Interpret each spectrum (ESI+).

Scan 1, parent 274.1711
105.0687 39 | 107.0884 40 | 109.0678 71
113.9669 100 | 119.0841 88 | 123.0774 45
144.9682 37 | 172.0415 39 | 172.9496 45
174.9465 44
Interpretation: Formula: undetermined. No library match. RT 462 s.

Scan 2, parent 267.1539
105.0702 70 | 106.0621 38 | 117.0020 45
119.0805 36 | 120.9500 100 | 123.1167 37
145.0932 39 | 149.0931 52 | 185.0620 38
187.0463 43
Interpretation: Low-mass fragments fit 123.1167 C9H15+, 119.0805 C4H11N2O2+, 105.0702 C8H9+. Formula: undetermined. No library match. RT 341 s.

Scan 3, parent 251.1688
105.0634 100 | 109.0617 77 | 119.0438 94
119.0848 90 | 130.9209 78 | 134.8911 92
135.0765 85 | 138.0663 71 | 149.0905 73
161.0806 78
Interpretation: Formula: undetermined. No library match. RT 363 s.

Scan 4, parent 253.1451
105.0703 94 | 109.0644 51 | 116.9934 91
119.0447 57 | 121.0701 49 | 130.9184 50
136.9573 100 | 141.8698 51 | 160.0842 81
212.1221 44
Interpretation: Low-mass fragments fit 105.0703 C8H9+. Formula: undetermined. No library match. RT 305 s.

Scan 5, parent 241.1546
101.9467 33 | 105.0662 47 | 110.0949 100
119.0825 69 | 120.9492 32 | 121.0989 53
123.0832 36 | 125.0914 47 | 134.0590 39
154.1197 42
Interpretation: Best ion formula, uncertain: C12H21N2O3+. Much of the strong signal is not assigned to this ion. RT 470 s.

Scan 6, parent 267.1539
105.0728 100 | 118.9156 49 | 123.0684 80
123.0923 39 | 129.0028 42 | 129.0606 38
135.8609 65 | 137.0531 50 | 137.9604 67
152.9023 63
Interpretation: Formula: undetermined. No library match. RT 291 s.

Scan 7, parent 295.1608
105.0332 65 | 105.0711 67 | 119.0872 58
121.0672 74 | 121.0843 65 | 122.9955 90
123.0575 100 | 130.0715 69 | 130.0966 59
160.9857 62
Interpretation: Low-mass fragments fit 130.0966 C5H12N3O+, 105.0711 C8H9+. Formula: undetermined. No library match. RT 485 s.

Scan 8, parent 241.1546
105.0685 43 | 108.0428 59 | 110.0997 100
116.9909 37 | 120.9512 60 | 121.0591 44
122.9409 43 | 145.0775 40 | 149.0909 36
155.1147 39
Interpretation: Best ion formula, uncertain: C12H21N2O3+. This scan alone may not settle the call. Much of the strong signal is not assigned to this ion. RT 457 s.

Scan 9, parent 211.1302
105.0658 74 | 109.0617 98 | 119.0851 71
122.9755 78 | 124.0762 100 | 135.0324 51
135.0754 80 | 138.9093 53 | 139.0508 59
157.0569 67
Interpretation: Formula: undetermined. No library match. RT 475 s.

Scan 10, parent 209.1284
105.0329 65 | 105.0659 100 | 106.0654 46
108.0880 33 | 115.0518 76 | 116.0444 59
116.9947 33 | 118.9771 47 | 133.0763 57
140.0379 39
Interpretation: Best ion formula, uncertain: C11H17N2O2+. Much of the strong signal is not assigned to this ion. RT 441 s.

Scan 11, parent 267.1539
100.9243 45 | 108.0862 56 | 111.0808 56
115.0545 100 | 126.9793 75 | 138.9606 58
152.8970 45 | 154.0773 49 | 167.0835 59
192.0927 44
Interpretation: Formula: undetermined. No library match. RT 368 s.

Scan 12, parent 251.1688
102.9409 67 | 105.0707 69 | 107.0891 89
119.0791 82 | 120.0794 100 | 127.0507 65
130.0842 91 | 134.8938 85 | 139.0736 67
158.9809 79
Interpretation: Formula: undetermined. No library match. RT 479 s.

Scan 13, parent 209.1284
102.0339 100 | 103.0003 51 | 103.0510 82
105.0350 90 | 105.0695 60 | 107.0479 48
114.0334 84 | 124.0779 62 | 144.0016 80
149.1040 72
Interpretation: Best ion formula, uncertain: C11H17N2O2+. Much of the strong signal is not assigned to this ion. RT 325 s.

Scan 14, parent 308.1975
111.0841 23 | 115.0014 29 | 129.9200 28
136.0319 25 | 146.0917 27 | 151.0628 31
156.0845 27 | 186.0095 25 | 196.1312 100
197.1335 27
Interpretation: Low-mass fragments fit 146.0917 C5H12N3O2+. Formula: undetermined. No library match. RT 362 s.

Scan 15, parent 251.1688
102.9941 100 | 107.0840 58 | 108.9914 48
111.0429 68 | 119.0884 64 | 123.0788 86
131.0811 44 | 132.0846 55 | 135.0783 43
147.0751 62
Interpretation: Formula: undetermined. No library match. RT 520 s.

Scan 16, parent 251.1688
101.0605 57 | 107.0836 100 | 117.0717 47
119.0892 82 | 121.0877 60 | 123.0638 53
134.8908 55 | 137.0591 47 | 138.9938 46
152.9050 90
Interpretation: Formula: undetermined. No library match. RT 335 s.

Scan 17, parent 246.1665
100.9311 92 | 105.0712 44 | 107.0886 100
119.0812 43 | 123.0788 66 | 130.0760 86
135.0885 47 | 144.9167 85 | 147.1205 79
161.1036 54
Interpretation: Formula: undetermined. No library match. RT 435 s.

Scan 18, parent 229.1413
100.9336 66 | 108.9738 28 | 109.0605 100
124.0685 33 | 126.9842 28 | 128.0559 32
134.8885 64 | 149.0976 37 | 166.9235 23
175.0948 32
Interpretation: Formula: undetermined. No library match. RT 337 s.

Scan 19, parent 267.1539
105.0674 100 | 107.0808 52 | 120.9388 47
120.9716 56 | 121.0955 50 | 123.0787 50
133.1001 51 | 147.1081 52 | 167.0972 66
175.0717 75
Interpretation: Neutral losses: C6H10O4 to 121.0955. Low-mass fragments fit 107.0808 C3H11N2O2+. Formula: undetermined. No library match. RT 496 s.

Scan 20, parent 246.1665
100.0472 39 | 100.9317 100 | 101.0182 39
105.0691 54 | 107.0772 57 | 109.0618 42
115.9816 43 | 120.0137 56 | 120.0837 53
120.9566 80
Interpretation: Formula: undetermined. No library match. RT 422 s.

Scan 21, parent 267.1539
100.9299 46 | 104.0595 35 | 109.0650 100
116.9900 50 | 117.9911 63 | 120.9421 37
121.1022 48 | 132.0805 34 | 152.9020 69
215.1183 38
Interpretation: Low-mass fragments fit 132.0805 C9H10N+, 121.1022 C9H13+. Formula: undetermined. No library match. RT 412 s.

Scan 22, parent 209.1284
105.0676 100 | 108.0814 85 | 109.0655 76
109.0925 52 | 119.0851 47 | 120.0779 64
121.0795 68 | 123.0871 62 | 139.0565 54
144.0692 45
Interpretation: Best ion formula, uncertain: C11H17N2O2+. Much of the strong signal is not assigned to this ion. RT 433 s.

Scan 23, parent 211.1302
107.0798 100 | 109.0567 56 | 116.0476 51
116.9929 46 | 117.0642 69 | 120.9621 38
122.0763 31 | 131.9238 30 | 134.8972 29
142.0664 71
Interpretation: Formula: undetermined. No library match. RT 365 s.

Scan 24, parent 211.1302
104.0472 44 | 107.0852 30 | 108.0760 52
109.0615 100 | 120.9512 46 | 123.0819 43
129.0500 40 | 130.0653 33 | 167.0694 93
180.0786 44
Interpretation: Formula: undetermined. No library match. RT 439 s.

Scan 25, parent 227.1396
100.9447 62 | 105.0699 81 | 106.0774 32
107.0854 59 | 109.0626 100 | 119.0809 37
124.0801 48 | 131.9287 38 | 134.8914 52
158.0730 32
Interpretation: Low-mass fragments fit 119.0809 C4H11N2O2+, 107.0854 C8H11+, 105.0699 C8H9+. Formula: undetermined. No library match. RT 418 s.

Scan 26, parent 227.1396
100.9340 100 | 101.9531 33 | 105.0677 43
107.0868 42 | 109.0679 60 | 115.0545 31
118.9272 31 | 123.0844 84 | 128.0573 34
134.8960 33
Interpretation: Low-mass fragments fit 107.0868 C8H11+. Formula: undetermined. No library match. RT 452 s.

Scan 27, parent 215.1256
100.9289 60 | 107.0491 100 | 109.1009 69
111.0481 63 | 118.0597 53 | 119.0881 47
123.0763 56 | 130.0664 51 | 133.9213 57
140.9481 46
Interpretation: Low-mass fragments fit 109.1009 C8H13+. Formula: undetermined. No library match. RT 438 s.

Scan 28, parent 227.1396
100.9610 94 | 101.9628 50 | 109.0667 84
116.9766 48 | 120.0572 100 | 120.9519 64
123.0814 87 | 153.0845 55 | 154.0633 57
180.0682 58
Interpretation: Best ion formula, uncertain: C11H19N2O3+. Another ion of the same compound would help confirm this. Much of the strong signal is not assigned to this ion. RT 394 s.

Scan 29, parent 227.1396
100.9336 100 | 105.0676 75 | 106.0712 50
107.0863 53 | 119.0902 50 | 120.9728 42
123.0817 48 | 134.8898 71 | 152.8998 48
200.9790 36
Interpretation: Best ion formula, uncertain: C11H19N2O3+. Much of the strong signal is not assigned to this ion. RT 342 s.

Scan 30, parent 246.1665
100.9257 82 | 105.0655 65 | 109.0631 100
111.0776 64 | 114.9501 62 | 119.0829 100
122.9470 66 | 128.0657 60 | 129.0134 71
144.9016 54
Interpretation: Formula: undetermined. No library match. RT 519 s.

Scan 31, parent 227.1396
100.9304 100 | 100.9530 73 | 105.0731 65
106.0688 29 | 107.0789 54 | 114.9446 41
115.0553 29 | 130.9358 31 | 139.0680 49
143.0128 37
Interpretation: Formula: undetermined. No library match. RT 295 s.

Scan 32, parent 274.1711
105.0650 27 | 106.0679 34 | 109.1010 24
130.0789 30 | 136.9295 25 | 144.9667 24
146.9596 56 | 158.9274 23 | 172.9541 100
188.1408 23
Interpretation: Low-mass fragments fit 105.0650 C3H9N2O2+. Formula: undetermined. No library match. RT 391 s.

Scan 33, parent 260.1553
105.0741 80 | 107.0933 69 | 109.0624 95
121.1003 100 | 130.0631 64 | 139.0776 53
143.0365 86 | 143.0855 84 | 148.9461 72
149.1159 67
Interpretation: Formula: undetermined. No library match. RT 377 s.

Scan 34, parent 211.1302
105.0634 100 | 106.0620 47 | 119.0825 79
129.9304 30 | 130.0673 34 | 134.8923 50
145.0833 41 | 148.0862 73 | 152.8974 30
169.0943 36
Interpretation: Formula: undetermined. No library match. RT 459 s.

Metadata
Listed for the study as a whole: rat, mouse
Acquired on: 6530 QTOF/MS
Preparation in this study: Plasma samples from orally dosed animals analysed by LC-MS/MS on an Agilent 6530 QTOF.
Sample: material: plasma; time: 4 h
Data set: sildenafil oral dosing in vivo data at rat, mouse
